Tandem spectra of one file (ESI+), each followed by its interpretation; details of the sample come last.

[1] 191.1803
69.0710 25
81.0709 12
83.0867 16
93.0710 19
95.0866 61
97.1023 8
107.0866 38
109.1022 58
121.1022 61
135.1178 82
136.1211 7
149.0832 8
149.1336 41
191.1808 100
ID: No confident match or formula. Observed at 8.6 min.

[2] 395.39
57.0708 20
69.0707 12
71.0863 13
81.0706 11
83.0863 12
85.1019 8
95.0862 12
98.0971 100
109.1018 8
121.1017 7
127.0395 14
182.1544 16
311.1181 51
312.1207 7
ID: Fragments with one fitting formula: 127.0395 C6H7O3+, 109.1018 C8H13+, 98.0971 C6H12N+, 95.0862 C7H11+, 85.1019 C6H13+, 83.0863 C6H11+, 81.0706 C6H9+, 71.0863 C5H11+, 69.0707 C5H9+. Observed at 8.7 min.

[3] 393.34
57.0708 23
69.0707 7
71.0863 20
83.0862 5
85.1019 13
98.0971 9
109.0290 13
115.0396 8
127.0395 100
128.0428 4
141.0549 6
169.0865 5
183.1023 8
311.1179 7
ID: Fragments with one fitting formula: 169.0865 C9H13O3+, 141.0549 C7H9O3+, 127.0395 C6H7O3+, 115.0396 C5H7O3+, 109.0290 C6H5O2+, 98.0971 C6H12N+, 85.1019 C6H13+, 71.0863 C5H11+, 69.0707 C5H9+. Observed at 8.7 min.

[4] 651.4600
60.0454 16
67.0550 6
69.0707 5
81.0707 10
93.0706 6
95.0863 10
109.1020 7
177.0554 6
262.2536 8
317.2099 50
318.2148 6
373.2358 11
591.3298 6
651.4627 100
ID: Fragments with one fitting formula: 109.1020 C8H13+, 95.0863 C7H11+, 93.0706 C7H9+, 81.0707 C6H9+, 67.0550 C5H7+. Observed at 8.6 min.

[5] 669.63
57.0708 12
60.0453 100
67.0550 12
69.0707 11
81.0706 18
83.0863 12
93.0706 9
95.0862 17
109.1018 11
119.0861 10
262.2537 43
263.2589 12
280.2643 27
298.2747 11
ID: Fragments with one fitting formula: 119.0861 C9H11+, 109.1018 C8H13+, 95.0862 C7H11+, 93.0706 C7H9+, 83.0863 C6H11+, 81.0706 C6H9+, 69.0707 C5H9+, 67.0550 C5H7+. Observed at 8.6 min.

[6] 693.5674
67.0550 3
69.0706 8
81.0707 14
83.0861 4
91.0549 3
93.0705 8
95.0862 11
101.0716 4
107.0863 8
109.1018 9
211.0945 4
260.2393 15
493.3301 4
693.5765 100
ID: Fragments with one fitting formula: 109.1018 C8H13+, 107.0863 C8H11+, 101.0716 C4H9N2O+, 95.0862 C7H11+, 93.0705 C7H9+, 91.0549 C7H7+, 83.0861 C6H11+, 81.0707 C6H9+, 69.0706 C5H9+, 67.0550 C5H7+. Observed at 8.6 min.

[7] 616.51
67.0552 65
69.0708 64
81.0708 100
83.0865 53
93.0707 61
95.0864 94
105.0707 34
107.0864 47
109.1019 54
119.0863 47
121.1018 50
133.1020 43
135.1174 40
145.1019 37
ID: Fragments with one fitting formula: 145.1019 C11H13+, 119.0863 C9H11+, 109.1019 C8H13+, 107.0864 C8H11+, 105.0707 C8H9+, 95.0864 C7H11+, 93.0707 C7H9+. Observed at 8.8 min.

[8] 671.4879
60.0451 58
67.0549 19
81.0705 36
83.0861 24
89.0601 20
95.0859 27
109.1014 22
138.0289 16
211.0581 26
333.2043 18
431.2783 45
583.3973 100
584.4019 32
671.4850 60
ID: Fragments with one fitting formula: 109.1014 C8H13+, 95.0859 C7H11+, 89.0601 C4H9O2+, 83.0861 C6H11+, 81.0705 C6H9+, 67.0549 C5H7+, 60.0451 C2H6NO+. Observed at 8.7 min.

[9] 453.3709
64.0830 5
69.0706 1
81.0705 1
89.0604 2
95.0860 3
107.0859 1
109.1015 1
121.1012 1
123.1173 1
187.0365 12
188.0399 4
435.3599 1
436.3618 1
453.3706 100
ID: Fragments with one fitting formula: 109.1015 C8H13+, 107.0859 C8H11+, 95.0860 C7H11+, 89.0604 C4H9O2+, 81.0705 C6H9+, 69.0706 C5H9+. Observed at 8.8 min.

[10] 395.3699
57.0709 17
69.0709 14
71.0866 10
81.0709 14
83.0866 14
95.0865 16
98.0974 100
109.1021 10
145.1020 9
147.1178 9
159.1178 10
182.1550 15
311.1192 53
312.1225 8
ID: Fragments with one fitting formula: 145.1020 C11H13+. Observed at 8.7 min.

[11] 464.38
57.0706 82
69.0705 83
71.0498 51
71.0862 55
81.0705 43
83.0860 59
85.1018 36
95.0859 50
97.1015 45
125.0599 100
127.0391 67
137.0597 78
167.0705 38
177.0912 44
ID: Best ion formula, uncertain: C29H51O4+. What was isolated is the M+1 isotope of that ion. Confidence 0.89. Observed at 8.8 min.

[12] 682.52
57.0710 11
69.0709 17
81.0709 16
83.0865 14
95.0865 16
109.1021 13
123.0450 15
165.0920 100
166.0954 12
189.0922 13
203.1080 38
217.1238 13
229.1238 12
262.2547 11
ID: Fragments with one fitting formula: 123.0450 C7H7O2+. Observed at 8.7 min.

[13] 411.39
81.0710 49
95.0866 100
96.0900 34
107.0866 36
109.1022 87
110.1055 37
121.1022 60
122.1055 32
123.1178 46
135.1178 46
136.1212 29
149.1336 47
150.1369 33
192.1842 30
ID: Best ion formula, uncertain: C30H49+. What was isolated is the M+2 isotope of that ion. Confidence 0.58. Observed at 8.6 min.

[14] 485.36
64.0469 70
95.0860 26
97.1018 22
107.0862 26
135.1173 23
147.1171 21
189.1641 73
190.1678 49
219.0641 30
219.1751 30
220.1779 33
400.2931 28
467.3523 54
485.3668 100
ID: Fragments with one fitting formula: 107.0862 C8H11+, 97.1018 C7H13+, 95.0860 C7H11+. Observed at 8.8 min.

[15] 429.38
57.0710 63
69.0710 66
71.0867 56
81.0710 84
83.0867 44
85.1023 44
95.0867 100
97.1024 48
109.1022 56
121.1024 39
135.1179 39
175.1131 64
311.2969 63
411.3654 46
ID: Unassigned. Observed at 8.7 min.

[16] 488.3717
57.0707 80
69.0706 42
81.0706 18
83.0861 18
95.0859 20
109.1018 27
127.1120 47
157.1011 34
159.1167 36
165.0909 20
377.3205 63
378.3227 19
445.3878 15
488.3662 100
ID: Fragments with one fitting formula: 159.1167 C12H15+, 157.1011 C12H13+, 127.1120 C8H15O+, 109.1018 C8H13+, 95.0859 C7H11+, 83.0861 C6H11+, 81.0706 C6H9+, 69.0706 C5H9+, 57.0707 C4H9+. Observed at 8.7 min.

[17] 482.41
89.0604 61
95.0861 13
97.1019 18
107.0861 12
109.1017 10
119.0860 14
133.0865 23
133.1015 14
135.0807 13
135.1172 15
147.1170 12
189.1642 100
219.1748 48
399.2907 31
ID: Fragments with one fitting formula: 135.0807 C9H11O+, 119.0860 C9H11+, 109.1017 C8H13+, 107.0861 C8H11+, 97.1019 C7H13+, 95.0861 C7H11+, 89.0604 C4H9O2+. Observed at 8.8 min.

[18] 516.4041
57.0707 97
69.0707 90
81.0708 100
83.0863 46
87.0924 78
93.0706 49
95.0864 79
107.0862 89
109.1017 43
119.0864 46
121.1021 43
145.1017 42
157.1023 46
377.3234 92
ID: Fragments with one fitting formula: 145.1017 C11H13+, 119.0864 C9H11+, 109.1017 C8H13+, 107.0862 C8H11+, 95.0864 C7H11+, 93.0706 C7H9+, 87.0924 C4H11N2+, 83.0863 C6H11+, 69.0707 C5H9+. Observed at 8.7 min.

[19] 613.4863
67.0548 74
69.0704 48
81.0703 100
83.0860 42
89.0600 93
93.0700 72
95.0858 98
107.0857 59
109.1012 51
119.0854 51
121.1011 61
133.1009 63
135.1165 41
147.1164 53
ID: Fragments with one fitting formula: 119.0854 C9H11+, 109.1012 C8H13+, 107.0857 C8H11+, 95.0858 C7H11+, 93.0700 C7H9+, 89.0600 C4H9O2+, 83.0860 C6H11+, 81.0703 C6H9+, 69.0704 C5H9+, 67.0548 C5H7+. Observed at 8.6 min.

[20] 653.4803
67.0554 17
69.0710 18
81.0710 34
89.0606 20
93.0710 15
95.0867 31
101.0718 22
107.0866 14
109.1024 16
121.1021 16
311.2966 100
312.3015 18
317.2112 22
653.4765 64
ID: Fragments with one fitting formula: 101.0718 C4H9N2O+. Observed at 8.6 min.

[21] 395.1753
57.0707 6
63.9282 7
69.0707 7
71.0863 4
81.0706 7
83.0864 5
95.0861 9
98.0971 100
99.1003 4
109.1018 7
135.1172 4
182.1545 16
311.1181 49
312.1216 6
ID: Fragments with one fitting formula: 109.1018 C8H13+, 98.0971 C6H12N+, 95.0861 C7H11+, 81.0706 C6H9+, 69.0707 C5H9+. Observed at 8.8 min.

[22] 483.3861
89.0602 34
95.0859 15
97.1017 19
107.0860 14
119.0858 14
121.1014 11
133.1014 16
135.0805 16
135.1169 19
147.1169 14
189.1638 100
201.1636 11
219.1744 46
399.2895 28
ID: Fragments with one fitting formula: 135.0805 C9H11O+, 119.0858 C9H11+, 107.0860 C8H11+, 97.1017 C7H13+, 95.0859 C7H11+, 89.0602 C4H9O2+. Observed at 8.8 min.

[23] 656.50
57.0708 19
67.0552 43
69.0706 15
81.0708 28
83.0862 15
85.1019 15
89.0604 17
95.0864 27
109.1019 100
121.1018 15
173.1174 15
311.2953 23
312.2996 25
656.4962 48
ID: Fragments with one fitting formula: 173.1174 C9H17O3+, 109.1019 C8H13+, 95.0864 C7H11+, 89.0604 C4H9O2+, 85.1019 C6H13+, 83.0862 C6H11+, 69.0706 C5H9+. Observed at 8.8 min.

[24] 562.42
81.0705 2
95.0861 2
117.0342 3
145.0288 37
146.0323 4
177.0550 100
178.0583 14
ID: Best ion formula, uncertain: C34H57O6+. What was isolated is the M+1 isotope of that ion. Confidence 0.74. Observed at 8.7 min.

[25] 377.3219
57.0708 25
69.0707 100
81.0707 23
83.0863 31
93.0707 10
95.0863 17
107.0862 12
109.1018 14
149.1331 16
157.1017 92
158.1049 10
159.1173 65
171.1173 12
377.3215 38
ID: Fragments with one fitting formula: 171.1173 C13H15+, 159.1173 C12H15+, 157.1017 C12H13+, 149.1331 C11H17+, 109.1018 C8H13+, 107.0862 C8H11+, 95.0863 C7H11+, 93.0707 C7H9+, 83.0863 C6H11+, 81.0707 C6H9+, 69.0707 C5H9+. Observed at 8.7 min.

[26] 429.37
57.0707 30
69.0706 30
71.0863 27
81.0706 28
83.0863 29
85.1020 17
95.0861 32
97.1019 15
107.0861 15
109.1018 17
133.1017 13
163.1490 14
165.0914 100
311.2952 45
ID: Fragments with one fitting formula: 163.1490 C12H19+, 109.1018 C8H13+, 107.0861 C8H11+, 97.1019 C7H13+, 95.0861 C7H11+, 83.0863 C6H11+, 81.0706 C6H9+, 71.0863 C5H11+, 69.0706 C5H9+, 57.0707 C4H9+. Observed at 8.8 min.

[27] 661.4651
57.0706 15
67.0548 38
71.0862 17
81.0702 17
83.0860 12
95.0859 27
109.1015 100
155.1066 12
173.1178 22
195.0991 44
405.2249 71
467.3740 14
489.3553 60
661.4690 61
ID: Fragments with one fitting formula: 173.1178 C9H17O3+, 109.1015 C8H13+, 95.0859 C7H11+, 83.0860 C6H11+, 81.0702 C6H9+, 71.0862 C5H11+, 67.0548 C5H7+, 57.0706 C4H9+. Observed at 8.7 min.

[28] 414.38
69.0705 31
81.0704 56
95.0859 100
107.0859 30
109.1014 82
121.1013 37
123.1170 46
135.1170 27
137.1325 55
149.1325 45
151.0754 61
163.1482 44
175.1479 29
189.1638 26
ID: Fragments with one fitting formula: 163.1482 C12H19+, 149.1325 C11H17+, 137.1325 C10H17+, 109.1014 C8H13+, 107.0859 C8H11+, 95.0859 C7H11+, 81.0704 C6H9+, 69.0705 C5H9+. Observed at 8.8 min.

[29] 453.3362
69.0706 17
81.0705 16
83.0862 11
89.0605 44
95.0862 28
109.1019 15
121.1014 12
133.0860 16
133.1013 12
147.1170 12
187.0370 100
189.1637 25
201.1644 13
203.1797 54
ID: Fragments with one fitting formula: 109.1019 C8H13+, 95.0862 C7H11+, 89.0605 C4H9O2+, 83.0862 C6H11+, 81.0705 C6H9+, 69.0706 C5H9+. Observed at 8.8 min.

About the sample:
Organism: Euphorbiaceae
Instrument: Q-Exactive Plus
Preparation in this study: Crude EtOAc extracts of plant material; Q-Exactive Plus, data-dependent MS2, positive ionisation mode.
Setting: New Caledonia
Material: plant crude extract
Method: Q-Exactive Plus, ddMS2, positive mode
Extract: ethyl acetate
Data set: New Caledonian Euphorbiaceae part1
